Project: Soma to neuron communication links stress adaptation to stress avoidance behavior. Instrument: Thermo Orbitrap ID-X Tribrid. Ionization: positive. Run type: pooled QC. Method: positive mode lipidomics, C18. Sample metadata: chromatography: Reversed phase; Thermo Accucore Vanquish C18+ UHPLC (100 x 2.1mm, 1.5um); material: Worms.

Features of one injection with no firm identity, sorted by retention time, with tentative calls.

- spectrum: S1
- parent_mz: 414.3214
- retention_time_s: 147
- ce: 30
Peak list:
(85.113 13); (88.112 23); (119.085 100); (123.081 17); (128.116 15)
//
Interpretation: Best ion formula, uncertain: C23H44NO5+. (p = 0.89) The spectrum may be mixed.
Peaks:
88.112 = C5H14N+
119.085 = C9H11+
123.081 = C8H11O+

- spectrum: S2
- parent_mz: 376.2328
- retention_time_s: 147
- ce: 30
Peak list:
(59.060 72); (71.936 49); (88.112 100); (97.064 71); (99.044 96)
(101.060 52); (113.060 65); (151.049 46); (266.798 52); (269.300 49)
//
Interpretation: Best ion formula, uncertain: C18H34NO7+. A better scan would help confirm this. (p = 0.87).
Peaks:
88.112 = C5H14N+
97.064 = C6H9O+
99.044 = C5H7O2+
101.060 = C5H9O2+
113.060 = C6H9O2+

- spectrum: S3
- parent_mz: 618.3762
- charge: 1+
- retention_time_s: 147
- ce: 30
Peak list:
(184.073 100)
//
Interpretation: Best ion formula, uncertain: C31H57NO9P+. (p = 0.62).
Peaks:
184.073 = C5H15NO4P+

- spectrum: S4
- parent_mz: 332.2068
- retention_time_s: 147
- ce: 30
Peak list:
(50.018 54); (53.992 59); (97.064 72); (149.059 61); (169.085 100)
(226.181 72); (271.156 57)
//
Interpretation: Best ion formula, uncertain: C16H30NO6+. A better scan would help confirm this.

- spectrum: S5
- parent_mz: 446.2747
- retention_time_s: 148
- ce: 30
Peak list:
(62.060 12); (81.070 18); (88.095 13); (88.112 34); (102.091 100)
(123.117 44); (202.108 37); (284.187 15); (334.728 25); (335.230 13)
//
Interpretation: Candidate ion formulas, none certain: C22H40NO8+ 0.91. If C22H40NO8+: assigned ions: 202.108 C9H16NO4+, 123.117 C9H15+, 81.070 C6H9+. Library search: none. The spectrum may be mixed.

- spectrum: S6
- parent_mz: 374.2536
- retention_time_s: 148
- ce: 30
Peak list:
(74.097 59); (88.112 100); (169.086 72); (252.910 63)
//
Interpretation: Best ion formula, uncertain: C19H36NO6+. (p = 0.70) The spectrum may be mixed.
Peaks:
74.097 = C4H12N+
88.112 = C5H14N+
169.086 = C9H13O3+

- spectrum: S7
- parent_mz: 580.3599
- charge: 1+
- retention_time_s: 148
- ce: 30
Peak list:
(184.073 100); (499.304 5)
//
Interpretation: A weak lead: PC 20:1;O, C28H54NO9P, [M+H]+. A better scan would help confirm this. (p = 0.52).
Peaks:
184.073 = C5H15NO4P+

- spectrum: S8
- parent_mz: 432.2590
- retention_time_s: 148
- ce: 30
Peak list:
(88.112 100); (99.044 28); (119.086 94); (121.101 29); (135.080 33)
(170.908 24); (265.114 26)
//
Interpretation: By mass alone: 121.101 C9H13+, 119.086 C9H11+, 99.044 C5H7O2+, 88.112 C5H14N+. No confident formula. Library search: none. The spectrum may be mixed.

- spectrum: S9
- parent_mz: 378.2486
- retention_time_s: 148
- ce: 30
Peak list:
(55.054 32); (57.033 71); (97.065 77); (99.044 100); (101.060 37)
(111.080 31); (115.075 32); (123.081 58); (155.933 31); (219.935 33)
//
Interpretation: C18H36NO7+; most likely C18H32O7 as [M+NH4]+. No structure assigned. (p = 0.86) The spectrum may be mixed.
Peaks:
55.054 = C4H7+
57.033 = C3H5O+
97.065 = C6H9O+
99.044 = C5H7O2+
101.060 = C5H9O2+
111.080 = C7H11O+
115.075 = C6H11O2+
123.081 = C8H11O+

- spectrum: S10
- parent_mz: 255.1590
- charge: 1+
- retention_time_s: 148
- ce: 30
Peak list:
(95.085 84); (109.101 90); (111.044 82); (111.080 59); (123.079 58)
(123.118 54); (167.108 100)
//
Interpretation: Best ion formula, uncertain: C14H23O4+. A better scan would help confirm this. (p = 0.88) The spectrum may be mixed.
Peaks:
95.085 = C7H11+
109.101 = C8H13+
111.044 = C6H7O2+
111.080 = C7H11O+
123.118 = C9H15+

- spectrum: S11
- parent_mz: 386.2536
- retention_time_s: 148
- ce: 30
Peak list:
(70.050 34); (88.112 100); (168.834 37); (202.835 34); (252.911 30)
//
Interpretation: Best ion formula, uncertain: C20H36NO6+. A better scan would help confirm this. The spectrum may be mixed.

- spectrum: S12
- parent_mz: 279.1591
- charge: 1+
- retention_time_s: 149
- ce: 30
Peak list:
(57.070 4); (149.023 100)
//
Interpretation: C16H23O4+; most likely C16H22O4 as [M+H]+. No structure assigned. (p = 0.73).
Peaks:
149.023 = C8H5O3+
Ranked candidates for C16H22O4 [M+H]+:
Dibutyl phthalate, CCCCOC(=O)c1ccccc1C(=O)OCCCC 0.32
Diisobutyl phthalate, CC(C)COC(=O)c1ccccc1C(=O)OCC(C)C 0.04
not listed 0.64

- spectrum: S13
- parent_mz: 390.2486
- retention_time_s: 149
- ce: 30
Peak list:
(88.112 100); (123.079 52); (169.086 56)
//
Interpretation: Best ion formula, uncertain: C19H36NO7+. A better scan would help confirm this. (p = 0.83).
Peaks:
88.112 = C5H14N+
123.079 = C8H11O+
169.086 = C9H13O3+

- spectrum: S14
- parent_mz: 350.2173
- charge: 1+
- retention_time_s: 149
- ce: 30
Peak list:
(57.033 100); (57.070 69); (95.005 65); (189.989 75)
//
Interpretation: Best ion formula, uncertain: C16H32NO7+. A better scan would help confirm this. (p = 0.84).
Peaks:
57.033 = C3H5O+
57.070 = C4H9+

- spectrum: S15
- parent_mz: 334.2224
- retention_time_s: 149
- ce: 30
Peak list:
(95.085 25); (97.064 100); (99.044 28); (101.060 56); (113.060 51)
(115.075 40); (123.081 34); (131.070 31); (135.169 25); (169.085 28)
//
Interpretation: C16H32NO6+; most likely C16H28O6 as [M+NH4]+. No structure assigned. (p = 0.75) The spectrum may be mixed.
Peaks:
95.085 = C7H11+
97.064 = C6H9O+
99.044 = C5H7O2+
101.060 = C5H9O2+
113.060 = C6H9O2+
115.075 = C6H11O2+
123.081 = C8H11O+
131.070 = C6H11O3+

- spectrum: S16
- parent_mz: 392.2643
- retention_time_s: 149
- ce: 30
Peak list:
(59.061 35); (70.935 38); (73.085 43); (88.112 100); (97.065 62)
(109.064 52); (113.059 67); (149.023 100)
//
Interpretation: Best ion formula, uncertain: C19H38NO7+. This ion alone may not settle the call. (p = 0.78) The spectrum may be mixed.
Peaks:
88.112 = C5H14N+
97.065 = C6H9O+
109.064 = C7H9O+
113.059 = C6H9O2+
149.023 = C8H5O3+

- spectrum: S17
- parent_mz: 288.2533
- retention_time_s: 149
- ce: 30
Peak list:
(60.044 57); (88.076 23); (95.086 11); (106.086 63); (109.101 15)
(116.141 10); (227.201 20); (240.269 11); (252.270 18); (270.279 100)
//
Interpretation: The ion is C16H34NO3+. (p = 0.99) The spectrum may be mixed.
Peaks:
60.044 = C2H6NO+
88.076 = C4H10NO+
95.086 = C7H11+
106.086 = C4H12NO2+
109.101 = C8H13+

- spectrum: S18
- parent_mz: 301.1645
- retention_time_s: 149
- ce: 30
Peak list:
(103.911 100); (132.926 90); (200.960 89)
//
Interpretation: Best ion formula, uncertain: C15H25O6+. This ion alone may not settle the call. Much of the strong signal is not assigned to this ion. The spectrum may be mixed.

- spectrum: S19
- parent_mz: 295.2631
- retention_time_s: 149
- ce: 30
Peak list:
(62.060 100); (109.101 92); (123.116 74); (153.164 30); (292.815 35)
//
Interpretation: Best ion formula, uncertain: C19H35O2+. (p = 0.86) The spectrum may be mixed.
Peaks:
109.101 = C8H13+
123.116 = C9H15+
153.164 = C11H21+

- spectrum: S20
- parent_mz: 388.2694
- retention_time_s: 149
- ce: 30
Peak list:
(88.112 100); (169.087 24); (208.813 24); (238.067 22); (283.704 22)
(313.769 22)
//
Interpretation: Best ion formula, uncertain: C20H38NO6+. A better scan would help confirm this. The spectrum may be mixed.

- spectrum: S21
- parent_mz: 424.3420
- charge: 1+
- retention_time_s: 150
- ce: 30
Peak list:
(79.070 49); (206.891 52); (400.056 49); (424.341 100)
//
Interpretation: Best ion formula, uncertain: C25H46NO4+. A better scan would help confirm this. Much of the strong signal is not assigned to this ion. The spectrum may be mixed.

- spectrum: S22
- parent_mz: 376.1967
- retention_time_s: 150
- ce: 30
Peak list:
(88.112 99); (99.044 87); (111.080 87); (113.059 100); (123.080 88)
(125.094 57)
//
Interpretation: Best ion formula, uncertain: C17H30NO8+. A better scan would help confirm this. (p = 0.84) The spectrum may be mixed.
Peaks:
99.044 = C5H7O2+
111.080 = C7H11O+
113.059 = C6H9O2+
123.080 = C8H11O+

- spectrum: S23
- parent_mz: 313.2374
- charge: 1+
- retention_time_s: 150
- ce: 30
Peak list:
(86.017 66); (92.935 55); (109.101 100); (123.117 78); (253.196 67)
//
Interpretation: The ion is C18H33O4+. Much of the strong signal is not assigned to this ion. The spectrum may be mixed.

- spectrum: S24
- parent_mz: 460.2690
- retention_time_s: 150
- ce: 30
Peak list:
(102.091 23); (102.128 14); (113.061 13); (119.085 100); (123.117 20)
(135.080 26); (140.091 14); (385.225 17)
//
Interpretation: Best ion formula, uncertain: C26H38NO6+. A better scan would help confirm this. (p = 0.80) The spectrum may be mixed.
Peaks:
119.085 = C9H11+
123.117 = C9H15+
135.080 = C9H11O+
385.225 = C23H31NO4+•

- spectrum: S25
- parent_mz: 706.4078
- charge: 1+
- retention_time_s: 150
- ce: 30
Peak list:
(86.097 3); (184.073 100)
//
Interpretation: Best ion formula, uncertain: C38H61NO9P+. This ion alone may not settle the call. (p = 0.67).
Peaks:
184.073 = C5H15NO4P+

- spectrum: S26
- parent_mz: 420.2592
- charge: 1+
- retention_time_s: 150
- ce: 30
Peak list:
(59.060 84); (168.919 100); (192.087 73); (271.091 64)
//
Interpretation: Best ion formula, uncertain: C20H38NO8+. A better scan would help confirm this. Much of the strong signal is not assigned to this ion.

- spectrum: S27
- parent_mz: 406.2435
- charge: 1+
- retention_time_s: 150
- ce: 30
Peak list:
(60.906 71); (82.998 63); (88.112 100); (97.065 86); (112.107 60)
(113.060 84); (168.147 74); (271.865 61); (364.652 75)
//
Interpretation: Best ion formula, uncertain: C19H36NO8+. A better scan would help confirm this. Much of the strong signal is not assigned to this ion.

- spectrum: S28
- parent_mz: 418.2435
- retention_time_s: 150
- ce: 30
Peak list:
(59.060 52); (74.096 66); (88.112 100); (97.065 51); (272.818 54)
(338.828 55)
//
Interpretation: Best ion formula, uncertain: C20H36NO8+. A better scan would help confirm this. (p = 0.89) The spectrum may be mixed.
Peaks:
74.096 = C4H12N+
88.112 = C5H14N+
97.065 = C6H9O+

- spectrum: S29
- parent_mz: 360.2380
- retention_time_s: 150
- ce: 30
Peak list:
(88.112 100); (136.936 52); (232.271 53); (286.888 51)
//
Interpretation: Best ion formula, uncertain: C18H34NO6+. A better scan would help confirm this. Much of the strong signal is not assigned to this ion.

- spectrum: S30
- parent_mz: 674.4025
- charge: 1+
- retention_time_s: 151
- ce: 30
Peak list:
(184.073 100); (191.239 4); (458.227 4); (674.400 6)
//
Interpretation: Likely the lipid PS 28:3 (C34H60NO10P, [M+H]+). A better scan would help confirm this. (p = 0.77).
Peaks:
184.073 = C5H15NO4P+
674.400 = C34H61NO10P+ precursor

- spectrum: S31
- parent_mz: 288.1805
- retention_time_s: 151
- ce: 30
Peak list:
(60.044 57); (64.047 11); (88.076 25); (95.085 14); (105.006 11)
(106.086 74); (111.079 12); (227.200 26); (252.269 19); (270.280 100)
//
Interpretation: Best ion formula, uncertain: C14H26NO5+. A better scan would help confirm this. (p = 0.74) The spectrum may be mixed.
Peaks:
60.044 = C2H6NO+
88.076 = C4H10NO+
95.085 = C7H11+
106.086 = C4H12NO2+
111.079 = C7H11O+

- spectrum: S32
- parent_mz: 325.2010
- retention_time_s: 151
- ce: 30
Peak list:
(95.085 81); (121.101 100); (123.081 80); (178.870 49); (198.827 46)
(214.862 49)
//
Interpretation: Best ion formula, uncertain: C18H29O5+. A better scan would help confirm this. (p = 0.88) The spectrum may be mixed.
Peaks:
95.085 = C7H11+
121.101 = C9H13+
123.081 = C8H11O+
Ranked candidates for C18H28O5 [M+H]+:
COC1C=CC(C)(O)C=CC(=O)OC(C)C(C)CCC2OC12C 0.07
Albocycline D, C=C1C(O)CCC(C)C(C)OC(=O)C=CC(C)(O)C=CC1OC 0.04
not listed 0.89

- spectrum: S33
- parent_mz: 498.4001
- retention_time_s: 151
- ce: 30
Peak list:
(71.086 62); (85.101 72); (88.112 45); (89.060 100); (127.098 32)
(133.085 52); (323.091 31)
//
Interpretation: Best ion formula, uncertain: C25H56NO8+. Likely class: Organooxygen compounds. (p = 0.85).
Peaks:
71.086 = C5H11+
85.101 = C6H13+
89.060 = C4H9O2+
133.085 = C6H13O3+

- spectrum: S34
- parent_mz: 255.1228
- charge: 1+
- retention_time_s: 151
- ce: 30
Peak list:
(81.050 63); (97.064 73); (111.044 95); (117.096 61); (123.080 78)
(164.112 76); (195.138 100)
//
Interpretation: Best ion formula, uncertain: C13H19O5+. A better scan would help confirm this. (p = 0.88) The spectrum may be mixed.
Peaks:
97.064 = C6H9O+
111.044 = C6H7O2+
123.080 = C8H11O+
